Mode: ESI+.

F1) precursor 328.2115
{57.0705, 8%}(C4H9+) {74.0970, 100%} {81.0703, 5%}(C6H9+) {95.0855, 5%}(C7H11+) {107.0857, 8%}(C8H11+) {121.1010, 5%} {137.0592, 6%}(C8H9O2+) {147.0803, 6%} {159.1165, 5%} {161.0954, 5%}(C11H13O+) {175.1116, 4%}(C12H15O+) {187.1113, 6%} {203.1066, 6%} {213.1264, 5%} {249.1116, 6%} {267.1747, 7%} {283.1683, 5%} {285.1841, 6%}
-> Tentative composition C17H30NO5+. Estimated probability 0.59. Observed at 188 s.

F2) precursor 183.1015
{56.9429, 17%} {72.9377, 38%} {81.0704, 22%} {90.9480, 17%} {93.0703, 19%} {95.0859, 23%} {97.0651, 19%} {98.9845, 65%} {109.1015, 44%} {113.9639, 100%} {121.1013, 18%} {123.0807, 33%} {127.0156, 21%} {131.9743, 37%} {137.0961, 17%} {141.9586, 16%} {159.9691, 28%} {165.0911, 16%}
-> Ion C10H15O3+, likely [M+H]+ of C10H14O3; structure open. Observed at 189 s.

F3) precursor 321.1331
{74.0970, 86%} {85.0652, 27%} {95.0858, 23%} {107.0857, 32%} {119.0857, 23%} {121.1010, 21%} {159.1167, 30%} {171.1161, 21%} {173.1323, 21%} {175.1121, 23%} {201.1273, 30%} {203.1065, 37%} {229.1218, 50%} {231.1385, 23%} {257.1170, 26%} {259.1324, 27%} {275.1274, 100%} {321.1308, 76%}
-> Losses from the precursor: CH2O2 to 275.1274, CH2O2 + H2O to 257.1170. By mass alone: 119.0857 C9H11+, 107.0857 C8H11+, 95.0858 C7H11+, 85.0652 C5H9O+. Observed at 192 s.

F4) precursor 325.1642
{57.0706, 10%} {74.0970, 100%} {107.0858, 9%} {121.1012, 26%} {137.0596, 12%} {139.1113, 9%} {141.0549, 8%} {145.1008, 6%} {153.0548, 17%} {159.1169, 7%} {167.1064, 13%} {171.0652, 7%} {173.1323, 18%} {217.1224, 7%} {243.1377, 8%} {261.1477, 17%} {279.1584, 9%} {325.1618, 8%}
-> Ion C17H25O6+, likely [M+H]+ of C17H24O6; structure open. Observed at 192 s.

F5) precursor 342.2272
{57.0706, 9%}(C4H9+) {74.0970, 100%} {85.0652, 11%}(C5H9O+) {95.0861, 6%}(C7H11+) {107.0858, 7%}(C8H11+) {119.0855, 5%}(C9H11+) {123.0810, 5%}(C8H11O+) {133.1011, 5%} {135.0803, 5%}(C9H11O+) {137.0600, 6%}(C8H9O2+) {147.0440, 12%}(C9H7O2+) {147.0805, 12%} {161.0959, 12%}(C11H13O+) {225.1268, 5%}(C16H17O+) {243.1377, 5%}(C16H19O2+ (C2H13NO3 lost)) {263.1259, 8%} {267.1744, 7%} {285.1846, 18%}
-> Tentative composition C18H32NO5+. Estimated probability 0.79. Observed at 194 s.

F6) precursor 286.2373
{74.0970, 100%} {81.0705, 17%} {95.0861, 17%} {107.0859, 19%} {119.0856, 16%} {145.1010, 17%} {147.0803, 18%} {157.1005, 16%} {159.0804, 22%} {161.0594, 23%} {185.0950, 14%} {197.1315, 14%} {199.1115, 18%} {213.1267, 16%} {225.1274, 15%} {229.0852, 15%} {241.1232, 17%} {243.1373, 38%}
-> Tentative composition C16H32NO3+. Some main peaks are unassigned, so the spectrum may be mixed. Observed at 195 s.

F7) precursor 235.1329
{81.0704, 23%}(C6H9+) {95.0857, 25%}(C7H11+) {105.0449, 100%} {105.0701, 33%}(C8H9+) {107.0857, 35%}(C8H11+) {109.0651, 24%}(C7H9O+) {119.0856, 30%}(C9H11+) {121.1014, 21%} {131.0852, 25%} {133.1013, 36%} {145.1009, 26%} {147.1172, 27%} {159.1170, 21%} {175.0755, 22%}(C11H11O2+ (C3H8O lost)) {175.1116, 26%}(C12H15O+ (C2H4O2 lost)) {189.1271, 24%}(C13H17O+ (CH2O2 lost)) {191.1056, 26%} {235.1316, 35%}(precursor)
-> The ion is C14H19O3+. This scan alone may not settle the call. Estimated probability 0.98. Observed at 195 s.

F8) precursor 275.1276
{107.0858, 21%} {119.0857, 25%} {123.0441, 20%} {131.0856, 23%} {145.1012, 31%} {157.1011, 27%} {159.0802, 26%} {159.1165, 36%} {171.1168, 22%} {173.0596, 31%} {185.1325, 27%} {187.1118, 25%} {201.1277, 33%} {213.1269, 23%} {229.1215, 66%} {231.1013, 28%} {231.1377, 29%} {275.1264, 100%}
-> Losses from the precursor: CO2 to 231.1377, CH2O2 to 229.1215, C2H2O3 to 201.1277. By mass alone: 159.0802 C11H11O+, 123.0441 C7H7O2+, 119.0857 C9H11+, 107.0858 C8H11+. Observed at 196 s.

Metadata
Source given for the study: environmental samples
Mass spectrometer: Q Exactive HF
Preparation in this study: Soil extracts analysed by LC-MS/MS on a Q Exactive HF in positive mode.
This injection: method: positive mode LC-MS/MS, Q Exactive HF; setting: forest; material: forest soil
Project: Tuebingen Forest Soil Meta-Metabolome
